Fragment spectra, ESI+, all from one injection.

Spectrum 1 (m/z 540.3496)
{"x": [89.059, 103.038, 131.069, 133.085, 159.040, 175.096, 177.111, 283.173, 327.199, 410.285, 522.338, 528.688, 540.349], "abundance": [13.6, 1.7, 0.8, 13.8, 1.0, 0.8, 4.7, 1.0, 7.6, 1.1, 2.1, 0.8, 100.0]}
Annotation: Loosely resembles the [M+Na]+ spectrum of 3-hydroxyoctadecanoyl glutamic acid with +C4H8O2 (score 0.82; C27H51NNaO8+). Tentative formulas, best first: C29H50NO8+ (91% of fragment height); C24H50N3O10+ (96% of fragment height); C26H55NO6PS+ (96% of fragment height). Mass differences fit H2O to 522.338. Small ions: 103.038 C4H7O3+, 89.059 C4H9O2+. Often a marker: 89.059 (polyethylene glycol unit); isomers are possible. Elutes at 6.4 min. Energy setting: 27.

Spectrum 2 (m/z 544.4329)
{"x": [85.064, 91.054, 105.069, 109.064, 111.080, 123.080, 127.075, 133.100, 147.080, 147.116, 149.095, 153.090, 171.100, 213.147, 231.157], "abundance": [2.5, 2.8, 2.1, 2.6, 2.5, 2.2, 4.9, 100.0, 5.8, 2.3, 3.3, 14.4, 5.6, 10.4, 4.4], "assignment": ["", "", "", "", "", "", "C7H11O2+", "C10H13+", "C10H11O+", "", "", "C9H13O2+", "C9H15O3+", "C12H21O3+", "C12H23O4+"]}
Annotation: Best ion formula, uncertain: C34H58NO4+. A better scan would help confirm this. (p = 0.69). Elutes at 6.4 min. Energy setting: 27.
Chance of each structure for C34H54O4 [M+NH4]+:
0.20 Betulin diacetate, C=C(C)C1CCC2(COC(C)=O)CCC3(C)C(CCC4C5(C)CCC(OC(C)=O)C(C)(C)C5CCC43C)C12
0.03 C=C(C)C1CCC2(C)CCC3(C)C(CCC4C5(C)CCC(OC(C)=O)C(C)(COC(C)=O)C5CCC43C)C12
0.77 not listed

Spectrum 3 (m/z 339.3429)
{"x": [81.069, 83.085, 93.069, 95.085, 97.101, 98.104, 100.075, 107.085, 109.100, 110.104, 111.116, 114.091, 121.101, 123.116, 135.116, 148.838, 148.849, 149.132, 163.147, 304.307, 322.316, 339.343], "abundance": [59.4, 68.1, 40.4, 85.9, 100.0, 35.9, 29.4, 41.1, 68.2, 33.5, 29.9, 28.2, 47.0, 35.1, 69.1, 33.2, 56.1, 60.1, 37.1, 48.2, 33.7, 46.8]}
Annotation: A weak lead: FA 22:1 amide, C22H43NO, [M+H]+. What was isolated is the M+1 isotope of that ion. (p = 0.84). Elutes at 6.4 min. Energy setting: 27.

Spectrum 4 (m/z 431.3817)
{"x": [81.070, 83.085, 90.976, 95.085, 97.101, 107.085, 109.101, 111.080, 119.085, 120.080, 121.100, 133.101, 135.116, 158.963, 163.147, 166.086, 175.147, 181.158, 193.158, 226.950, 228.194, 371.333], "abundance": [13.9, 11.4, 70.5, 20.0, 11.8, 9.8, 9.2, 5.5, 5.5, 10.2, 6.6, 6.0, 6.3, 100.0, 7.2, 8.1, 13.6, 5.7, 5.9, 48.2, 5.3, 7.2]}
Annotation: Small ions: 163.147 C12H19+, 135.116 C10H15+, 133.101 C10H13+, 121.100 C9H13+, 120.080 C8H10N+, 119.085 C9H11+, 109.101 C8H13+, 107.085 C8H11+, 97.101 C7H13+, 95.085 C7H11+, 83.085 C6H11+, 81.070 C6H9+. Elutes at 6.5 min. Energy setting: 27.

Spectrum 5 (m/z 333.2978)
{"x": [85.101, 117.090, 121.873, 238.889], "abundance": [100.0, 19.0, 10.0, 9.9], "assignment": ["C6H13+", "C6H13O2+", "", ""]}
Annotation: Best ion formula, uncertain: C19H41O4+. A better scan would help confirm this. (p = 0.88). Elutes at 6.6 min. Energy setting: 27.
Chance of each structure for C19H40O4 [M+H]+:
0.05 2-[2-(2-decoxypropoxy)propoxy]propan-1-ol, CCCCCCCCCCOC(C)COC(C)COC(C)CO
0.03 2-[2-[2-(2-propylheptoxy)propoxy]propoxy]propan-1-ol, CCCCCC(CCC)COC(C)COC(C)COC(C)CO
0.03 2-[2-(2-tridecoxyethoxy)ethoxy]ethanol, CCCCCCCCCCCCCOCCOCCOCCO
0.89 not listed

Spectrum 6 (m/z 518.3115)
{"x": [81.069, 93.069, 95.085, 107.085, 109.101, 119.085, 121.100, 123.116, 133.100, 135.116, 137.059, 147.116, 148.838, 149.074, 149.132, 159.116, 175.147, 184.072, 217.015, 311.276, 388.305, 500.358], "abundance": [6.9, 5.8, 12.3, 12.8, 9.4, 6.7, 10.2, 5.3, 7.7, 8.3, 100.0, 6.8, 7.0, 8.9, 6.5, 6.1, 7.2, 6.8, 26.6, 17.9, 11.0, 14.5], "assignment": ["C6H9+", "C7H9+", "C7H11+", "C8H11+", "C8H13+", "C9H11+", "C9H13+", "C9H15+", "C10H13+", "C10H15+", "C8H9O2+", "C11H15+", "", "", "C11H17+", "C12H15+", "C13H19+", "", "C8H9O5S+", "C20H39S+", "", ""]}
Annotation: C26H48NO7S+; most likely C26H44O7S as [M+NH4]+. No structure assigned. (p = 0.75) The spectrum may be mixed. Elutes at 6.5 min. Energy setting: 27.
Chance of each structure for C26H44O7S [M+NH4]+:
0.17 CCCCCCCCCCCCCCCCCC(=O)OCc1ccc(OS(=O)(=O)O)c(OC)c1 (in silico)
0.83 not listed

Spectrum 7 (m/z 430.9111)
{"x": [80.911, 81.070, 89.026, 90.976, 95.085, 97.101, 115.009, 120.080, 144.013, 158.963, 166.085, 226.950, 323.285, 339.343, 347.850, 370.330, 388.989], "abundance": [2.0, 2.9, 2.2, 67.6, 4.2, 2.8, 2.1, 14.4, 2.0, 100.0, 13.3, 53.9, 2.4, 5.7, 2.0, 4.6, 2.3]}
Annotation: Reads as inorganic or metal-containing ion. (p = 0.80) The spectrum may be mixed. Elutes at 6.5 min. Energy setting: 27.

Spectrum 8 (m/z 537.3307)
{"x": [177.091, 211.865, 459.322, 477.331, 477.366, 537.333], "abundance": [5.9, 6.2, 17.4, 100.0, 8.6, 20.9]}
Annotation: Best ion formula, uncertain: C32H50KO4+. Another ion of the same compound would help confirm this. Elutes at 6.4 min. Energy setting: 27.

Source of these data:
Sample origin: Helicoverpa armigera
Mass spectrometer: Thermo Fusion Tribrid Orbitrap
Study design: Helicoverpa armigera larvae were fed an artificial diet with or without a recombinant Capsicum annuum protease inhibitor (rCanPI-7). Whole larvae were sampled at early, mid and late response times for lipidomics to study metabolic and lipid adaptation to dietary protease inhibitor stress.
Medium: artificial diet
Method: positive mode
Time: mid response (12-24 h)
Material: whole larvae
Treatment: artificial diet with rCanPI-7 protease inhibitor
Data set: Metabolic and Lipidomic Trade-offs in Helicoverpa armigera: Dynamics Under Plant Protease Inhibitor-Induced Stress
